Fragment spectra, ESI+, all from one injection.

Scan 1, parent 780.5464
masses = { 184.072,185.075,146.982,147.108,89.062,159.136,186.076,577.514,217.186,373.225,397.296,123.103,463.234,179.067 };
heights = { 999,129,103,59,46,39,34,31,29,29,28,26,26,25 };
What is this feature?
Tentative composition C44H79NO8P+. Class: Glycerophospholipids. This scan alone may not settle the call. RT = 8.5 min

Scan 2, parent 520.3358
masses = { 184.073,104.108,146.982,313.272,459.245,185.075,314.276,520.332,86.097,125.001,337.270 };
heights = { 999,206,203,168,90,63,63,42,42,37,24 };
ann = ["","","","C19H37O3+","","","","","C5H12N+","",""]
Which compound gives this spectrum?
Likely formula C26H50NO7P ([M+H]+, ion C26H51NO7P+). Class: Glycerophospholipids. This scan alone may not settle the call. RT = 6.5 min

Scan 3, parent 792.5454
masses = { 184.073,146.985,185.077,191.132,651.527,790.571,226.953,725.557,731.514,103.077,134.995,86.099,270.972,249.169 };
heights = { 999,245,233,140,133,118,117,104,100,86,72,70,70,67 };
ann = ["","C4H4O4P+","","","","","","","","","","","","C12H25O5+"]
What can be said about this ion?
Tentative composition C45H79NO8P+. Class: Glycerophospholipids. RT = 9.1 min

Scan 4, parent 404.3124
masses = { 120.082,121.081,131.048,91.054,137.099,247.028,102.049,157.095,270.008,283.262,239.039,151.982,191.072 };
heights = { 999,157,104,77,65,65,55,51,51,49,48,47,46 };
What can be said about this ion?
Composition C25H42NO3+; not identified further. This scan alone may not settle the call. RT = 8.6 min

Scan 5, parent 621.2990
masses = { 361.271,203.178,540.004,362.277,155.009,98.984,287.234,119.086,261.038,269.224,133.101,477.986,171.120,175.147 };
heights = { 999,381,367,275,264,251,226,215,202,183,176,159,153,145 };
ann = ["C23H37O3+","C15H23+","","","","H4O4P+","","C9H11+","","","C10H13+","","",""]
Annotation?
Tentatively the lipid LPI 20:4 (C29H49O12P, [M+H]+). RT = 6.7 min

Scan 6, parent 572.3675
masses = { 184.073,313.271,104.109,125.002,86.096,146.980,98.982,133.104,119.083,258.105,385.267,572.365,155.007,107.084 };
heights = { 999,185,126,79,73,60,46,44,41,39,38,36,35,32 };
ann = ["","","","","C5H12N+","","","","","","","precursor","",""]
What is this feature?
Tentatively the lipid LPC 22:4 (C30H54NO7P, [M+H]+). RT = 6.9 min

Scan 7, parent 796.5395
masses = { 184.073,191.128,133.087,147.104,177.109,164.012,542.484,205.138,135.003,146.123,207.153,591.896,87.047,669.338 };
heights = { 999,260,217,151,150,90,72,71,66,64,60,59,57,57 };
ann = ["","C9H19O4+","","C10H13N+•","","","","","","","","","",""]
Which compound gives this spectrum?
Tentatively the lipid PC 36:5;O (C44H78NO9P, [M+H]+). RT = 9.1 min

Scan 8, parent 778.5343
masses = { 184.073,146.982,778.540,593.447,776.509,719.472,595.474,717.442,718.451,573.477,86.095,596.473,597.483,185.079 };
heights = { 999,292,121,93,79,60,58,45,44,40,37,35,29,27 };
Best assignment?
Likely formula C44H76NO8P ([M+H]+, ion C44H77NO8P+). Class: Glycerophospholipids. RT = 8.8 min

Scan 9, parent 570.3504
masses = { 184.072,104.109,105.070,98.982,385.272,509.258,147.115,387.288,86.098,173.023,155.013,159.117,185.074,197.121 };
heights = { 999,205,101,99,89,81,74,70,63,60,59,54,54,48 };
ann = ["","","C8H9+","","","","","C25H39O3+","","","","C12H15+","",""]
Which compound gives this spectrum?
Tentatively the lipid LPC 22:5 (C30H52NO7P, [M+H]+). RT = 6.7 min

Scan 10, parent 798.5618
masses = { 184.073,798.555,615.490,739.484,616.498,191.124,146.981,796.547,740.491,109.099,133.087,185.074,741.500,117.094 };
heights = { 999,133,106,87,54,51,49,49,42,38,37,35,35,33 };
ann = ["","precursor","C39H68O3P+","","","","","","","","","","",""]
Which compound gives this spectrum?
Tentative composition C44H81NO9P+. This scan alone may not settle the call. RT = 8.8 min

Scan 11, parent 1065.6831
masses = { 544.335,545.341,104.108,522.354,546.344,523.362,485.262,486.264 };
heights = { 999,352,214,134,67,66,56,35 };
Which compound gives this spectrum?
Composition C52H104N2NaO14P2+; not identified further. Much of the strong signal is not assigned to this ion. RT = 6.8 min

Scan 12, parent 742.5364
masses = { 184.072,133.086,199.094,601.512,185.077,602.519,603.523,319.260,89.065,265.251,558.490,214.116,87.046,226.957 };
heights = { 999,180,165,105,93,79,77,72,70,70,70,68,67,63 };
ann = ["","","","","","","","","","C18H33O+","C36H64NO3+","","",""]
Annotation?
Tentative composition C41H77NO8P+. Class: Glycerophospholipids. RT = 9.1 min

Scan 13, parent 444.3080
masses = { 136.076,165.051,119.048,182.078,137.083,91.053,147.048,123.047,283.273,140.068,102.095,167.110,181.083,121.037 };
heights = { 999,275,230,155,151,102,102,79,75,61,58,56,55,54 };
ann = ["C8H10NO+","","","","C8H11NO+•","C7H7+","","","","","","","",""]
What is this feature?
Likely the lipid FA 18:2 amide of tyrosine (C27H41NO4, [M+H]+). This scan alone may not settle the call. RT = 7.6 min

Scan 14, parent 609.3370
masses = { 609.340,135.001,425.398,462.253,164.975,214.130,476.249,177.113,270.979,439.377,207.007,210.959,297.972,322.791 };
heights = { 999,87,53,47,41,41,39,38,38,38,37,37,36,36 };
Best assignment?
Composition C34H50NaO8+; not identified further. Another ion of the same compound would help confirm this. RT = 7.7 min

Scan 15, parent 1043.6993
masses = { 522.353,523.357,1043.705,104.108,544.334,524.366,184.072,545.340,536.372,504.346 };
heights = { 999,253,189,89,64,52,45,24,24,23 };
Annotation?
Composition C52H105N2O14P2+; not identified further. Much of the strong signal is not assigned to this ion. RT = 6.8 min

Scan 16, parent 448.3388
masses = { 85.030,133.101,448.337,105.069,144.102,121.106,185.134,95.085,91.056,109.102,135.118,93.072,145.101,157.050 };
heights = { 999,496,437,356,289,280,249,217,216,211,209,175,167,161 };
ann = ["","C10H13+","precursor","C8H9+","C7H14NO2+","","C14H17+","C7H11+","","","C10H15+","","C11H13+","C7H9O4+"]
What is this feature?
Composition C27H46NO4+; not identified further. RT = 6.9 min

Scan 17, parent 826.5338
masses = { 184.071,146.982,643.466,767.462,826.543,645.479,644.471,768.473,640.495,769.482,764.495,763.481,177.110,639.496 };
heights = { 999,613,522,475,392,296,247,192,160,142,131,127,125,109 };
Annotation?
Tentative composition C48H77NO8P+. RT = 8.8 min

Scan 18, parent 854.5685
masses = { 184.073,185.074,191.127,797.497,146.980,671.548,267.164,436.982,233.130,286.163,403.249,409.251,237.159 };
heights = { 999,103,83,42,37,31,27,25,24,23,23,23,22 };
ann = ["","","C9H19O4+","","","","","","","","","",""]
Best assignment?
Tentative composition C48H82NNaO8P+. Class: Glycerophospholipids. This scan alone may not settle the call. RT = 8.8 min

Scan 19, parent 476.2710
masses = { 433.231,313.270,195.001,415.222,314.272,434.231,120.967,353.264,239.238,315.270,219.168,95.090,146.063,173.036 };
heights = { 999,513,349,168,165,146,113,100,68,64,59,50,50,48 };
ann = ["C19H39NaO7P+ (C2H5N lost)","","C3H9NaO6P+","C19H37NaO6P+ (C2H7NO lost)","","","","C19H38NaO4+","C16H31O+","","","","",""]
Best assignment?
Tentatively the lipid LPE 16:0 (C21H44NO7P, [M+Na]+). RT = 6.5 min

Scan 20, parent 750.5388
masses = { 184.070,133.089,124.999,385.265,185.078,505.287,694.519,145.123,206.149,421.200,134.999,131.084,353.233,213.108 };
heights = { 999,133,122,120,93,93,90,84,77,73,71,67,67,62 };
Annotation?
Tentative composition C43H77NO7P+. RT = 9.0 min

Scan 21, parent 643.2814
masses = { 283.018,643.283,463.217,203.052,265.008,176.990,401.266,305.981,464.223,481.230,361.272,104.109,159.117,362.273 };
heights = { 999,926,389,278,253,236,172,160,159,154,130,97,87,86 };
ann = ["C6H13NaO9P+","precursor","","C6H12NaO6+","C6H11NaO8P+","","","","","","","","C12H15+",""]
Which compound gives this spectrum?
Likely formula C29H49O12P ([M+Na]+, ion C29H49NaO12P+). Class: Glycerophospholipids. RT = 6.7 min

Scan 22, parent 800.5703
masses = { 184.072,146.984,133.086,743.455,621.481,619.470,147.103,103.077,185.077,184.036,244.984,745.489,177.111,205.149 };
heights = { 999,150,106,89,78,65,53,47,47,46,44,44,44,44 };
ann = ["","C4H4O4P+","","","","","","","","C4H11NO5P+","C8H6O7P+","","",""]
Best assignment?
Tentatively the lipid PC 36:3;O (C44H82NO9P, [M+H]+). This scan alone may not settle the call. RT = 9.1 min

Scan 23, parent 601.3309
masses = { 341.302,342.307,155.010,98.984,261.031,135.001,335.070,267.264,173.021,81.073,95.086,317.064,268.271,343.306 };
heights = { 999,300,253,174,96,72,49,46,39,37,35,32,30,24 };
ann = ["C21H41O3+","","C3H8O5P+","H4O4P+","C13H10O4P+","","","","","","","","",""]
Which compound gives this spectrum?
Likely the lipid LPI 18:0 (C27H53O12P, [M+H]+). RT = 8.1 min

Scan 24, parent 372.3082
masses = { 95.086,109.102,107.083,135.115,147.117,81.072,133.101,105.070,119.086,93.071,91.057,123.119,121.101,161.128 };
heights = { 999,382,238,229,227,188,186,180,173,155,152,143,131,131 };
ann = ["C7H11+","C8H13+","","","C11H15+","","C10H13+","C8H9+","C9H11+","","","","C9H13+",""]
What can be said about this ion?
Likely the lipid MG 18:2 (C21H38O4, [M+NH4]+). RT = 7.9 min

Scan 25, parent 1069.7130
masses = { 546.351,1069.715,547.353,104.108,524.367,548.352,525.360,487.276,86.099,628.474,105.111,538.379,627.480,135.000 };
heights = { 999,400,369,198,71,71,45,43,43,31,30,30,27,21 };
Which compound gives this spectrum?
Composition C52H108N2NaO14P2+; not identified further. Much of the strong signal is not assigned to this ion. RT = 7.3 min

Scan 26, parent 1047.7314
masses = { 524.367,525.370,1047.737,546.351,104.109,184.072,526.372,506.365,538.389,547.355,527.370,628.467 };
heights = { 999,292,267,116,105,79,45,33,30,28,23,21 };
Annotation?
Composition C52H109N2O14P2+; not identified further. Much of the strong signal is not assigned to this ion. RT = 7.3 min

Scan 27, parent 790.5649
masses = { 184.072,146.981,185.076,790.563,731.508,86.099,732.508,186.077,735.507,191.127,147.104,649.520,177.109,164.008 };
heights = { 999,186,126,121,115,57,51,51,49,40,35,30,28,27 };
ann = ["","C2H5NaO4P+","","precursor","","","","","","","","","",""]
Best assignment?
Tentative composition C44H82NNaO7P+. Class: Glycerophospholipids. RT = 8.9 min

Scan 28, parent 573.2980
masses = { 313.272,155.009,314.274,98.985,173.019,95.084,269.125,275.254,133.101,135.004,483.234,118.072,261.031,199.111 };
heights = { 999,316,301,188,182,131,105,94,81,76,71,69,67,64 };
ann = ["C19H37O3+","","","H4O4P+","","","","","C10H13+","","C21H40O10P+ (C4H10O2 lost)","","C13H10O4P+","C14H15O+"]
What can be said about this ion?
Likely the lipid LPI 16:0 (C25H49O12P, [M+H]+). RT = 7.0 min

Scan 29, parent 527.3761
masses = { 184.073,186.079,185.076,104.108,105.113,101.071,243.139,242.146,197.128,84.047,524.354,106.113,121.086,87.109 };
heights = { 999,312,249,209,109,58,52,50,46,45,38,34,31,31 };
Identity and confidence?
By mass alone: 105.113 C3H13N4+, 104.108 C5H14NO+, 101.071 C4H9N2O+. Often a marker: 104.108 (choline); isomers are possible. RT = 6.7 min

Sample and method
Organism or sample type: Mus musculus
MS platform: maXis 4G
Preparation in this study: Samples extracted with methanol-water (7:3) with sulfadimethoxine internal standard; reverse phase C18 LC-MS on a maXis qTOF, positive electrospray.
Sample metadata: treatment: vehicle; material: liver; extract: methanol-water (7:3)
Project: Bile acids gavage experiment
